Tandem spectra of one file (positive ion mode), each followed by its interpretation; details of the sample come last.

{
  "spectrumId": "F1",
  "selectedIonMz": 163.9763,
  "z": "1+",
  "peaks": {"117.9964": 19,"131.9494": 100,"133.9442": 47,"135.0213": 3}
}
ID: Reads as inorganic or metal-containing ion. This scan alone may not settle the call. Estimated probability 0.71. Observed at 16.8 min.

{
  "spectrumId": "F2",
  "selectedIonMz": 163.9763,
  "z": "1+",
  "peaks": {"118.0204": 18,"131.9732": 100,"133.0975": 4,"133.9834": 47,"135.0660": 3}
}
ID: Reads as inorganic or metal-containing ion. This scan alone may not settle the call. Estimated probability 0.65. Observed at 16.8 min.

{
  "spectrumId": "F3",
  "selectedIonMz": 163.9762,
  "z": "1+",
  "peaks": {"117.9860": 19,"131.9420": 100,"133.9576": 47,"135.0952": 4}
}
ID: Reads as inorganic or metal-containing ion. This scan alone may not settle the call. Estimated probability 0.72. Observed at 16.6 min.

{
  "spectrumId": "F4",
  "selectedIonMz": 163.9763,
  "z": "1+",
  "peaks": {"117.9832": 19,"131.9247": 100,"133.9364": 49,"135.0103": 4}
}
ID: Reads as inorganic or metal-containing ion. This scan alone may not settle the call. Estimated probability 0.68. Observed at 16.5 min.

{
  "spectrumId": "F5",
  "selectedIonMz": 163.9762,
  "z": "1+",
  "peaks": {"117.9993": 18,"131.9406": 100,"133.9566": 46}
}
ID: Reads as inorganic or metal-containing ion. This scan alone may not settle the call. Estimated probability 0.70. Observed at 16.6 min.

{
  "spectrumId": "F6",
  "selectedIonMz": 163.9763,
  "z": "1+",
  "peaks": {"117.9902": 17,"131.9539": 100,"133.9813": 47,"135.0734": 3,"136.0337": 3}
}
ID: Reads as inorganic or metal-containing ion. This scan alone may not settle the call. Estimated probability 0.71. Observed at 16.7 min.

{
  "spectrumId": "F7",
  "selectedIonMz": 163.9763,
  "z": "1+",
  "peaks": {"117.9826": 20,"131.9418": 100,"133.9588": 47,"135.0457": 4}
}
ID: Reads as inorganic or metal-containing ion. This scan alone may not settle the call. Estimated probability 0.68. Observed at 16.5 min.

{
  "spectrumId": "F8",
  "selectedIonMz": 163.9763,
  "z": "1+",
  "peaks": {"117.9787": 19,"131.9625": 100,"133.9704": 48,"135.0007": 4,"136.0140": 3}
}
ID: Probably not a sample metabolite as such: iron adduct ion, FeC3H8O4+. This scan alone may not settle the call. Estimated probability 0.88. Observed at 16.7 min.

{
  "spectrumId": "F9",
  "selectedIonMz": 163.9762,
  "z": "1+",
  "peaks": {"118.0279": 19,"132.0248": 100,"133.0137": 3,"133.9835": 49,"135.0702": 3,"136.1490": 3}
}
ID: Reads as inorganic or metal-containing ion. This scan alone may not settle the call. Estimated probability 0.78. Observed at 16.7 min.

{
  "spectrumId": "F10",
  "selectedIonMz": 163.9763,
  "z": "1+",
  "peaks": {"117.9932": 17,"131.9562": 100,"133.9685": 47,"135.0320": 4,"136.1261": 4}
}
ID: Reads as inorganic or metal-containing ion. This scan alone may not settle the call. Estimated probability 0.65. Observed at 16.7 min.

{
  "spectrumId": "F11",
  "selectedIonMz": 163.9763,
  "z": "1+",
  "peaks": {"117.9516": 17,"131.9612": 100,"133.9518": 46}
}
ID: Reads as inorganic or metal-containing ion. This scan alone may not settle the call. Estimated probability 0.65. Observed at 16.4 min.

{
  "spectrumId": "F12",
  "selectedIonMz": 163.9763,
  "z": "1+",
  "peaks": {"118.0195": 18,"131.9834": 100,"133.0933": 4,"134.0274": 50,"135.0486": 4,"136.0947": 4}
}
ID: Reads as inorganic or metal-containing ion. This scan alone may not settle the call. Estimated probability 0.75. Observed at 16.3 min.

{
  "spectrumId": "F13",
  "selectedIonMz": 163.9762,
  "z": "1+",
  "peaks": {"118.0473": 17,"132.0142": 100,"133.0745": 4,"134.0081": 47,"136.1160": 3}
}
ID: Reads as inorganic or metal-containing ion. This scan alone may not settle the call. Estimated probability 0.78. Observed at 16.5 min.

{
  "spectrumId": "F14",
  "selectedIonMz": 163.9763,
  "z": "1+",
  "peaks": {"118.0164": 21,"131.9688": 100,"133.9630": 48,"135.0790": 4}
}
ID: Reads as inorganic or metal-containing ion. This scan alone may not settle the call. Estimated probability 0.65. Observed at 16.8 min.

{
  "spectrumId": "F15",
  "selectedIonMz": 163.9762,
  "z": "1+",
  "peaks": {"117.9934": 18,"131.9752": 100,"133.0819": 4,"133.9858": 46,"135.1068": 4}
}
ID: Reads as inorganic or metal-containing ion. This scan alone may not settle the call. Estimated probability 0.73. Observed at 16.4 min.

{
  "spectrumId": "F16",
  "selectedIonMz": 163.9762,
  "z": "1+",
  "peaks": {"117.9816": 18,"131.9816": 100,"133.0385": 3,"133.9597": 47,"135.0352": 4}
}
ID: Reads as inorganic or metal-containing ion. This scan alone may not settle the call. Estimated probability 0.74. Observed at 16.6 min.

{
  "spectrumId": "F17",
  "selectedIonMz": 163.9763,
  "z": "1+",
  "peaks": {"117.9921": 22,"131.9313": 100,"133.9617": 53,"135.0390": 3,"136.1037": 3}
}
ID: Reads as inorganic or metal-containing ion. This scan alone may not settle the call. Estimated probability 0.74. Observed at 16.7 min.

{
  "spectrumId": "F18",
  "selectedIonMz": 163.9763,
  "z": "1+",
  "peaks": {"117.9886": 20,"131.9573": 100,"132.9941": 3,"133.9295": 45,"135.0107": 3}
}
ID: Reads as inorganic or metal-containing ion. This scan alone may not settle the call. Estimated probability 0.70. Observed at 16.8 min.

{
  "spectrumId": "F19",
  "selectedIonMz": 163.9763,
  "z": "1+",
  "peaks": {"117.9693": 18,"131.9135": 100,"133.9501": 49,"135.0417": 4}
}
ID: Reads as inorganic or metal-containing ion. This scan alone may not settle the call. Estimated probability 0.78. Observed at 16.7 min.

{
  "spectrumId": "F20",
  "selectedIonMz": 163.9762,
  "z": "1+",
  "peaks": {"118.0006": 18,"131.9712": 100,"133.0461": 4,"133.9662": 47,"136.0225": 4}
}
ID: Reads as inorganic or metal-containing ion. This scan alone may not settle the call. Estimated probability 0.71. Observed at 16.6 min.

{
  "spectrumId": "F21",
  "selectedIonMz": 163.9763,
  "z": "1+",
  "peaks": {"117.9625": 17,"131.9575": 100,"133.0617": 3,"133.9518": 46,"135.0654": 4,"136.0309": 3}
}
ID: Probably not a sample metabolite as such: iron adduct ion, FeC3H8O4+. This scan alone may not settle the call. Estimated probability 0.87. Observed at 16.3 min.

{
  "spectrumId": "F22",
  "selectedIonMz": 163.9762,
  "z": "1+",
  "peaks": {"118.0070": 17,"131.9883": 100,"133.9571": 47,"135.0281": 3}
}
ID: Reads as inorganic or metal-containing ion. This scan alone may not settle the call. Estimated probability 0.74. Observed at 16.5 min.

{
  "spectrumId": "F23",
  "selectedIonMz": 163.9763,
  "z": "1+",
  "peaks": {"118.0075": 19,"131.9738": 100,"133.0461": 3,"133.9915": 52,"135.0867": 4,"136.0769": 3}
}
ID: Reads as inorganic or metal-containing ion. This scan alone may not settle the call. Estimated probability 0.66. Observed at 16.4 min.

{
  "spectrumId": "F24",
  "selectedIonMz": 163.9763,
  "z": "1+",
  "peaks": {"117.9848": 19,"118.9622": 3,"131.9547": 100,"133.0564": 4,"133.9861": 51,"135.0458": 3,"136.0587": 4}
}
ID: Reads as inorganic or metal-containing ion. This scan alone may not settle the call. Estimated probability 0.69. Observed at 16.4 min.

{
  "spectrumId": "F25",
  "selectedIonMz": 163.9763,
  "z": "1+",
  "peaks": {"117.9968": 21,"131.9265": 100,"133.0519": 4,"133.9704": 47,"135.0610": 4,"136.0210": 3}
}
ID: Reads as inorganic or metal-containing ion. This scan alone may not settle the call. Estimated probability 0.77. Observed at 16.4 min.

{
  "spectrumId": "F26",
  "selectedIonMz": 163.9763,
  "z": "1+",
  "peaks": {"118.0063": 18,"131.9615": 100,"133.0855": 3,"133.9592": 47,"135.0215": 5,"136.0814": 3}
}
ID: Probably not a sample metabolite as such: iron adduct ion, FeC3H8O4+. This scan alone may not settle the call. Estimated probability 0.88. Observed at 16.4 min.

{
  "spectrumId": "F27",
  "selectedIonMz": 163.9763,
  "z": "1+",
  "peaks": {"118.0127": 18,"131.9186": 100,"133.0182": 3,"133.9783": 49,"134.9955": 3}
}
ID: Reads as inorganic or metal-containing ion. This scan alone may not settle the call. Estimated probability 0.72. Observed at 16.5 min.

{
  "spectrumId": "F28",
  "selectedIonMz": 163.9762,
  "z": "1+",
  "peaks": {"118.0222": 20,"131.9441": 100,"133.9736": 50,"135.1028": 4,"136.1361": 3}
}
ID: Reads as inorganic or metal-containing ion. This scan alone may not settle the call. Estimated probability 0.72. Observed at 16.5 min.

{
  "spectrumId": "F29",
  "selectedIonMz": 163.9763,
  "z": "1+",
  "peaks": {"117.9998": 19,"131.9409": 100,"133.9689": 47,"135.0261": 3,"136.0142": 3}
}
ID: Reads as inorganic or metal-containing ion. This scan alone may not settle the call. Estimated probability 0.75. Observed at 16.6 min.

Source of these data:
Organism: Homo sapiens
Instrument: LTQ Orbitrap Velos (Thermo Scientific)
This injection: material: maternal plasma
Data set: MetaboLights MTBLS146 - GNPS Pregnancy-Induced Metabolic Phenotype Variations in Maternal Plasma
